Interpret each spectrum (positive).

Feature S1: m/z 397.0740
85.0294 11 C4H5O2+
95.0864 9 C7H11+
127.0389 13 C6H7O3+
140.0682 97
149.0213 33 C6H6NaO3+
271.0466 8
311.0728 15 C12H16NaO8+
353.0849 43 C14H18NaO9+
354.0949 8
397.0742 100 C15H18NaO11+ precursor
Result: Ion C15H18NaO11+, likely [M+Na]+ of C15H18O11; structure open. A better scan would help confirm this. It comes off at 97 s.
Chance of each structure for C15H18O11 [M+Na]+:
- Cc1occc(=O)c1OC1OC(COC(=O)CC(=O)O)C(O)C(O)C1O (in silico) (0.14)
- other (0.86)

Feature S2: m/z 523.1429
85.0291 2 C4H5O2+
164.0351 2
177.0565 3
197.0810 2 C10H13O4+
205.0472 18 C9H10NaO4+
265.1589 2 C19H21O+
267.0835 10 C11H16NaO6+
279.0518 5
280.0792 15
523.1422 100 C22H28NaO13+ precursor
Result: Ion formula probably C22H28NaO13+. A better scan would help confirm this. It comes off at 97 s.

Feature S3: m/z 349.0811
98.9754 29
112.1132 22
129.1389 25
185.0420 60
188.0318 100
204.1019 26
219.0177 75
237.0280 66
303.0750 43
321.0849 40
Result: Likely metal adduct ion. It comes off at 97 s.

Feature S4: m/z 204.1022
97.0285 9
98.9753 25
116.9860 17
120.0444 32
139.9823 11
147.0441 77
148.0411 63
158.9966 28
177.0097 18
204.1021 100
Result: Ion formula probably C12H14NO2+. It comes off at 97 s.

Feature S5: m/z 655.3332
112.1122 18 C7H14N+
119.0493 15 C8H7O+
129.1386 20 C7H17N2+
147.0441 79 C9H7O2+
155.1179 23 C8H15N2O+
204.1020 22 C12H14NO2+
265.0856 58 C17H13O3+
266.0893 11
493.2803 19
655.3337 100 C34H47N4O9+ precursor
Result: Ion C34H47N4O9+, likely [M+H]+ of C34H46N4O9; structure open. It comes off at 98 s.

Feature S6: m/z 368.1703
85.0285 18 C4H5O2+
109.0285 16 C6H5O2+
127.0389 28 C6H7O3+
128.0706 25 C6H10NO2+
130.0862 58 C6H12NO2+
159.1015 19 C8H15O3+
207.0628 24
256.1176 25 C12H18NO5+
274.1279 35 C12H20NO6+
368.1704 100 C18H26NO7+ precursor
Result: Ion formula probably C18H26NO7+. A better scan would help confirm this. It comes off at 98 s.

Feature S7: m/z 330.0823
85.0286 17 C4H5O2+
97.0283 5 C5H5O2+
127.0390 5 C6H7O3+
147.0442 5 C9H7O2+
148.0391 7 C8H6NO2+
149.0431 7
168.0292 100 C7H6NO4+
169.0328 10
169.0838 6
210.0397 4 C9H8NO5+
Result: Ion C13H16NO9+, likely [M+H]+ of C13H15NO9; structure open. It comes off at 98 s.

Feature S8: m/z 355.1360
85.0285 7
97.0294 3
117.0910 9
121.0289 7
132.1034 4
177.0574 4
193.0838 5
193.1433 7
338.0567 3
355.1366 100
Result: Probably not a sample metabolite as such: calcium adduct ion, CaC15H27N2O3S+. It comes off at 100 s.

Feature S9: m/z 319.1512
85.0285 7 C4H5O2+
182.0813 11 C9H12NO3+
231.0764 11 C12H11N2O3+
233.1399 7 C12H17N4O+
259.1187 23 C13H15N4O2+
277.1292 100 C13H17N4O3+
278.1321 19
302.1240 56 C14H16N5O3+
303.1270 12
319.1512 69 C14H19N6O3+ precursor
Result: Ion formula probably C14H19N6O3+. It comes off at 101 s.

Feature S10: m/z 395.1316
110.0601 2
138.0550 8
185.0421 8 C6H10NaO5+
232.0706 22 C11H13NaO4+•
233.0778 16 C11H14NaO4+
234.0811 2
258.0757 1
364.1121 3 C16H21NaO8+•
365.1187 2
395.1315 100 C17H24NaO9+ precursor
Result: [M+Na]+ of C17H24O9; probably Syringin, COc1cc(C=CCO)cc(OC)c1OC1OC(CO)C(O)C(O)C1O or a near isomer. Likely class: Organooxygen compounds. It comes off at 101 s.
Chance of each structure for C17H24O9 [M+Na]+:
- Syringin, COc1cc(C=CCO)cc(OC)c1OC1OC(CO)C(O)C(O)C1O (0.88)
- other (0.12)

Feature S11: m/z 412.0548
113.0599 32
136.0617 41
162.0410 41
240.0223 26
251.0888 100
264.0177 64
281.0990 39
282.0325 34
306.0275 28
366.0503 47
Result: Losses from the precursor: CH2O2 to 366.0503. Small ions: 162.0410 C6H4N5O+, 136.0617 C5H6N5+, 113.0599 C6H9O2+. No formula scored well. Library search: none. It comes off at 102 s.

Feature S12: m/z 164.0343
80.0497 73 C5H6N+
108.0443 9 C6H6NO+
119.0492 7
120.0444 22 C7H6NO+
123.0441 16
136.0394 46 C7H6NO2+
139.9822 6
147.0441 32
148.0391 20
164.0343 100 C8H6NO3+ precursor
Result: Ion formula probably C8H6NO3+. A better scan would help confirm this. It comes off at 102 s.

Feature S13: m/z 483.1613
110.0601 25 C6H8NO+
118.0863 13 C5H12NO2+
138.0550 100 C7H8NO2+
166.0499 48 C8H8NO3+
196.0605 35 C9H10NO4+
224.0554 16 C10H10NO5+
230.0814 23 C13H12NO3+
238.0711 21 C11H12NO5+
258.0759 64 C14H12NO4+
290.1017 33 C15H16NO5+
Result: Ion formula probably C21H27N2O11+. It comes off at 103 s.

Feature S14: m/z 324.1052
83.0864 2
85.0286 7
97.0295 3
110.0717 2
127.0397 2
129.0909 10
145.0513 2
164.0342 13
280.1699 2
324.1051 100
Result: Small ions: 127.0397 C6H7O3+, 85.0286 C4H5O2+. No formula scored well. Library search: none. It comes off at 103 s.

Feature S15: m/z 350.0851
127.0404 1
129.0925 2
137.0612 1
153.0911 3 C9H13O2+
171.1039 2
185.0421 18 C6H10NaO5+
186.0480 2
187.0365 9 C9H8NaO3+
188.0346 10 C10H6NO3+
350.0851 100 C14H17NNaO8+ precursor
Result: Ion C14H17NNaO8+, likely [M+Na]+ of C14H17NO8; structure open. A better scan would help confirm this. It comes off at 103 s.

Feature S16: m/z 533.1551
130.0500 26 C5H8NO3+
138.0552 16 C7H8NO2+
166.0522 21
177.0330 100
179.0486 32
196.0427 98 C9H10NO2S+
198.0219 36 C8H8NO3S+
210.0220 49 C9H8NO3S+
251.0482 33
299.0688 27 C12H15N2O5S+
Result: Ion C20H29N4O11S+, likely [M+H]+ of C20H28N4O11S; structure open. Likely class: Carboxylic acids and derivatives. It comes off at 103 s.

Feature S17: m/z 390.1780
85.0285 8 C4H5O2+
105.0699 12 C8H9+
133.0648 23 C9H9O+
149.0234 100 C8H5O3+
161.0598 77 C10H9O2+
162.0632 10
167.0339 11 C8H7O4+
193.0859 44 C11H13O3+
211.0968 10 C11H15O4+
321.0941 8
Result: [M+NH4]+ of C17H24O9; a weak lead is Syringin, COc1cc(C=CCO)cc(OC)c1OC1OC(CO)C(O)C(O)C1O or something close to it. It comes off at 104 s.
Chance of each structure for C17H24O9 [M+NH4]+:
- Syringin, COc1cc(C=CCO)cc(OC)c1OC1OC(CO)C(O)C(O)C1O (0.54)
- COc1ccc(C=CCO)c(OC)c1OC1OC(CO)C(O)C(O)C1O (0.04)
- C=CC(O)c1cc(OC)c(OC2OC(CO)C(O)C(O)C2O)c(OC)c1 (0.03)
- other (0.39)

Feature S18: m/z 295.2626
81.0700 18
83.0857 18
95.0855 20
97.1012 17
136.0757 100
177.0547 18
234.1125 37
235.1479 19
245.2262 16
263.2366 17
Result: Ion formula probably C19H35O2+. Some main peaks are unassigned, so the spectrum may be mixed. It comes off at 105 s.

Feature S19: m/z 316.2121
81.0700 5 C6H9+
86.0965 8 C5H12N+
102.0914 100 C5H12NO+
103.0946 6
115.0392 4 C5H7O3+
123.1169 22 C9H15+
154.0861 7 C8H12NO2+
159.1130 15
173.1286 5
316.2115 49 C16H30NO5+ precursor
Result: Ion C16H30NO5+, likely [M+H]+ of C16H29NO5; structure open. Likely class: Fatty Acyls. It comes off at 106 s.
Chance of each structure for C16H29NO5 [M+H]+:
- COC(=O)CCC(=O)OCCN1C(C)(C)CC(O)CC1(C)C (0.11)
- CC1(C)CC(OC(=O)CCCC(=O)O)CC(C)(C)N1CCO (in silico) (0.03)
- COC(=O)CCC(=O)OC1CC(C)(C)N(CCO)C(C)(C)C1 (in silico) (0.03)
- other (0.83)

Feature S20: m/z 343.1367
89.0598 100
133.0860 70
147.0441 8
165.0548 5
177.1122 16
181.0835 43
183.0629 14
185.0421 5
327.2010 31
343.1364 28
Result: Losses from the precursor: C6H10O5 to 181.0835. Small ions: 133.0860 C6H13O3+, 89.0598 C4H9O2+. Formula candidates: C14H24NaO8+ (75% of fragment height). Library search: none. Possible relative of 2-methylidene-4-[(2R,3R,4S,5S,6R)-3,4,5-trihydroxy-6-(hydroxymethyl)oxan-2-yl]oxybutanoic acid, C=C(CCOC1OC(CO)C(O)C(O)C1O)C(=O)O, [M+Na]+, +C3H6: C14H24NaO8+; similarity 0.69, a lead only. It comes off at 107 s.

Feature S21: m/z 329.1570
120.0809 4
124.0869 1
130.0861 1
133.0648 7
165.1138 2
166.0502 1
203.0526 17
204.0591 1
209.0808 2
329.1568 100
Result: Small ions: 124.0869 C6H10N3+, 120.0809 C8H10N+. No formula scored well. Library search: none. It comes off at 107 s.

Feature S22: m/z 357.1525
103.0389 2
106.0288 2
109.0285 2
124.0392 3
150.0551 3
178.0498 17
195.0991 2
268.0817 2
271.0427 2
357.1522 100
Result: Losses from the precursor: C6H10O5 to 195.0991. Small ions: 109.0285 C6H5O2+, 103.0389 C4H7O3+. No formula scored well. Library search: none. It comes off at 108 s.

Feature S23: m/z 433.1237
106.0288 59 C6H4NO+
124.0394 96 C6H6NO2+
131.0491 24 C9H7O+
163.0753 28 C10H11O2+
166.0500 70 C8H8NO3+
250.0709 19 C12H12NO5+
254.0483 21
255.1223 18
268.0812 100 C12H14NO6+
269.0847 18
Result: Ion formula probably C20H21N2O9+. This ion alone may not settle the call. It comes off at 108 s.

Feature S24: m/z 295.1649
107.0491 5 C7H7O+
133.0649 1 C9H9O+
134.0600 9 C8H8NO+
135.0633 1
148.0756 4 C9H10NO+
176.0705 4 C10H10NO2+
235.1441 26 C13H19N2O2+
236.1474 5
245.2267 1
295.1646 100 C15H23N2O4+ precursor
Result: [M+H]+ of C15H22N2O4; a weak lead is H-Tyr-Leu-OH, CC(C)CC(NC(=O)C(N)Cc1ccc(O)cc1)C(=O)O or something close to it. A better scan would help confirm this. It comes off at 108 s.
Chance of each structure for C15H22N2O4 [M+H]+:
- H-Tyr-Leu-OH, CC(C)CC(NC(=O)C(N)Cc1ccc(O)cc1)C(=O)O (0.05)
- H-Tyr-Ile-OH, CCC(C)C(NC(=O)C(N)Cc1ccc(O)cc1)C(=O)O (0.05)
- CCCCC(NC(=O)C(N)Cc1ccc(O)cc1)C(=O)O (0.03)
- other (0.87)

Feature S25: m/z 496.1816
133.0647 13 C9H9O+
149.0597 23 C9H9O2+
161.0598 73 C10H9O2+
162.0632 9
167.0703 67 C9H11O3+
181.0859 70 C10H13O3+
193.0859 68 C11H13O3+
194.0894 10
211.0966 100 C11H15O4+
212.0999 14
Result: Ion formula probably C23H30NO11+. It comes off at 109 s.

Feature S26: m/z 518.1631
85.0286 3 C4H5O2+
150.0549 5 C8H8NO2+
178.0498 29 C9H8NO3+
194.0448 27 C9H8NO4+
196.0612 5 C9H10NO4+
205.0471 7 C9H10NaO4+
233.0558 5
250.0811 8 C11H15NaO5+•
251.0881 9 C11H16NaO5+
518.1631 100 C23H29NNaO11+ precursor
Result: Ion formula probably C23H29NNaO11+. This ion alone may not settle the call. It comes off at 109 s.

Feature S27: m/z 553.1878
85.0285 8 C4H5O2+
127.0390 4
138.0550 4 C7H8NO2+
145.0496 6 C6H9O4+
166.0500 84 C8H8NO3+
167.0534 8
194.0448 100 C9H8NO4+
195.0483 12
212.0554 44 C9H10NO5+
213.0588 5
Result: [M+NH4]+ of C21H29NO15; a weak lead is DIBOA dihexose, COc1ccc2c(c1)OC(OC1OC(CO)C(O)C(OC3OC(CO)C(O)C(O)C3O)C1O)C(=O)N2O or something close to it. Likely class: Benzoxazines. It comes off at 109 s.
Chance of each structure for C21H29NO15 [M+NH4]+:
- DIBOA dihexose, COc1ccc2c(c1)OC(OC1OC(CO)C(O)C(OC3OC(CO)C(O)C(O)C3O)C1O)C(=O)N2O (0.26)
- COc1ccc2c(c1)OC(OC1OC(CO)C(O)C(O)C1O)C(=O)N2OC1OC(CO)C(O)C(O)C1O (0.13)
- COc1ccc2c(c1)OC(OC1OC(COC3OC(CO)C(O)C(O)C3O)C(O)C(O)C1O)C(=O)N2O (in silico) (0.05)
- COc1ccc2c(c1)OC(OC1OC(CO)C(OC3OC(CO)C(O)C(O)C3O)C(O)C1O)C(=O)N2O (in silico) (0.03)
- DIMBOA + O-Hex-Hex, COc1ccc2c(c1)OC(OC1OC(CO)C(O)C(O)C1OC1OC(CO)C(O)C(O)C1O)C(=O)N2O (in silico) (0.03)
- other (0.50)

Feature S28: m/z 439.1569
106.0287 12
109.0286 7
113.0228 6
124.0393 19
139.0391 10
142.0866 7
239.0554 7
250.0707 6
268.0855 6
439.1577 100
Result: Small ions: 142.0866 C7H12NO2+, 139.0391 C7H7O3+, 124.0393 C6H6NO2+, 113.0228 C5H5O3+, 109.0286 C6H5O2+. No formula scored well. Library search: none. It comes off at 110 s.

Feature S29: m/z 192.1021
95.0491 2 C6H7O+
105.0700 1 C8H9+
110.0601 5 C6H8NO+
133.0648 2 C9H9O+
135.0441 4 C8H7O2+
138.0550 1 C7H8NO2+
150.0915 3 C9H12NO+
161.0598 2 C10H9O2+
166.0500 14
192.1019 100 C11H14NO2+ precursor
Result: Ion formula C11H14NO2+; adduct and structure open. It comes off at 110 s.

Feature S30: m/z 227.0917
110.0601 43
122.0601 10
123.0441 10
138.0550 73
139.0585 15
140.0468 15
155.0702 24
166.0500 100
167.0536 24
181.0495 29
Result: Ion formula probably C11H15O5+. Some main peaks are unassigned, so the spectrum may be mixed. It comes off at 111 s.

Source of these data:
Source: Zea mays with Bacillus subtilis
Mass spectrometer: Q-Exactive
Preparation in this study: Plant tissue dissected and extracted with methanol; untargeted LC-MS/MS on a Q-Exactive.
Material: corn plant tissue
Extract: methanol
Treatment: Bacillus subtilis inoculation
Dataset: Corn-Bacillus Interaction V
